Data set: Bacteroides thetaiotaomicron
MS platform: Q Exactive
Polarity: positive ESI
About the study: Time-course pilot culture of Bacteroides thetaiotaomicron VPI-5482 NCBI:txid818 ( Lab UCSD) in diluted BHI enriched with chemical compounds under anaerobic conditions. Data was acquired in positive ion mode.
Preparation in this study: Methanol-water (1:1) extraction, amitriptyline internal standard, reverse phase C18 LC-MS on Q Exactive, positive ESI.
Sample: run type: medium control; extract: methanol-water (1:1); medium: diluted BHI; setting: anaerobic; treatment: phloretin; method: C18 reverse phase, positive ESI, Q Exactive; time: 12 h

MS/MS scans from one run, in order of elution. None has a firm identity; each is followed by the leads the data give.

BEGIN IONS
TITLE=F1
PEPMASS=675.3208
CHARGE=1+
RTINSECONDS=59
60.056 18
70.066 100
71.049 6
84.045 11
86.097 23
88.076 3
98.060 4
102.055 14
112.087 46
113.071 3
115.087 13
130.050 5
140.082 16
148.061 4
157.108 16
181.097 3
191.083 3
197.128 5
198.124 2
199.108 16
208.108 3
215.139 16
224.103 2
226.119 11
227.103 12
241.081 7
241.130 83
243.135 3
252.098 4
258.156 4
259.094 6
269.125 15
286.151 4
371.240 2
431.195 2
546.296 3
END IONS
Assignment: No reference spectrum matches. No formula scored well. Small ions: 157.108 C6H13N4O+, 115.087 C5H11N2O+, 112.087 C5H10N3+, 102.055 C4H8NO2+, 86.097 C5H12N+, 84.045 C4H6NO+, 71.049 C4H7O+, 70.066 C4H8N+.

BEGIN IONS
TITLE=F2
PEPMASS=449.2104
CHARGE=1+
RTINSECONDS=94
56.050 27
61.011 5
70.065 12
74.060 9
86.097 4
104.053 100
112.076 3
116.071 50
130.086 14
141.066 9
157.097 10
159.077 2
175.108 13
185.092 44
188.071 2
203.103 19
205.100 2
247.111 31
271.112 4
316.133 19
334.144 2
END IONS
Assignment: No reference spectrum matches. Tentative formulas, best first: C23H33N2O5S+ (100% of fragment height). Top candidate: [M+H]+ of C23H32N2O5S. If C23H33N2O5S+: assigned ions: 316.133 C21H18NO2+, 247.111 C10H19N2O3S+, 203.103 C8H15N2O4+, 185.092 C8H13N2O3+, 175.108 C7H15N2O3+, 157.097 C7H13N2O2+, 141.066 C6H9N2O2+, 130.086 C6H12NO2+, 116.071 C5H10NO2+, 104.053 C4H10NS+, 86.097 C5H12N+, 74.060 C3H8NO+, 70.065 C4H8N+, 61.011 C2H5S+, 56.050 C3H6N+.

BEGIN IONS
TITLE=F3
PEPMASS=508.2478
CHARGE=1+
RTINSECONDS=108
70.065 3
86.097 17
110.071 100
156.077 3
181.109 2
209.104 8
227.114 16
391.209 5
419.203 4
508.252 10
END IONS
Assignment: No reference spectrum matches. No formula scored well. Small ions: 110.071 C5H8N3+, 86.097 C5H12N+.

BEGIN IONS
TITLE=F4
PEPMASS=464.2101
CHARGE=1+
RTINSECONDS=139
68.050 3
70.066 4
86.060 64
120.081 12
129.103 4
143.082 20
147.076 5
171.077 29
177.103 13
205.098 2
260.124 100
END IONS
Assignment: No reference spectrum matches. No formula scored well. Small ions: 171.077 C7H11N2O3+, 143.082 C6H11N2O2+, 120.081 C8H10N+, 86.060 C4H8NO+.

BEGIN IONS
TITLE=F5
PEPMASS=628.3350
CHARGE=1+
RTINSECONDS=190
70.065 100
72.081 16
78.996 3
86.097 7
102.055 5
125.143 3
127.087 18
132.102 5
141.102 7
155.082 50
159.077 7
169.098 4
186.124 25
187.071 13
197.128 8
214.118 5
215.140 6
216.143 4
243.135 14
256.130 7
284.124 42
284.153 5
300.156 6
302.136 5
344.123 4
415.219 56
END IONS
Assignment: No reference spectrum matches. No formula scored well. Small ions: 159.077 C6H11N2O3+, 155.082 C7H11N2O2+, 141.102 C7H13N2O+, 127.087 C6H11N2O+, 86.097 C5H12N+, 72.081 C4H10N+, 70.065 C4H8N+.

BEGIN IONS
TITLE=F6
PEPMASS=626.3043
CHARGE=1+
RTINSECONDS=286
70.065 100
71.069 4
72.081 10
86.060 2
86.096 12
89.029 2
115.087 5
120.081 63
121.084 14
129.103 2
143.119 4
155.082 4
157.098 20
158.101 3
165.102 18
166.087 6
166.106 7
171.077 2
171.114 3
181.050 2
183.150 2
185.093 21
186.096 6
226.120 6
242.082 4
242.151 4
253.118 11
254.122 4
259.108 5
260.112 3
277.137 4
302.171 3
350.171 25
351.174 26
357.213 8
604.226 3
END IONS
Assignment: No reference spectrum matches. No formula scored well. Small ions: 165.102 C9H13N2O+, 157.098 C7H13N2O2+, 120.081 C8H10N+, 86.096 C5H12N+, 72.081 C4H10N+, 70.065 C4H8N+.

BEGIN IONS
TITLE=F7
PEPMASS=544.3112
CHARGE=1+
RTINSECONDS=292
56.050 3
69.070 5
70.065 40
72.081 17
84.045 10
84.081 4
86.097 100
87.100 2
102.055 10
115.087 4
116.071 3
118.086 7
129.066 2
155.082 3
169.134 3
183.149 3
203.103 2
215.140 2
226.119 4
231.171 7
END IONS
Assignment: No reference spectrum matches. No formula scored well. Small ions: 118.086 C5H12NO2+, 102.055 C4H8NO2+, 86.097 C5H12N+, 84.045 C4H6NO+, 72.081 C4H10N+, 70.065 C4H8N+.
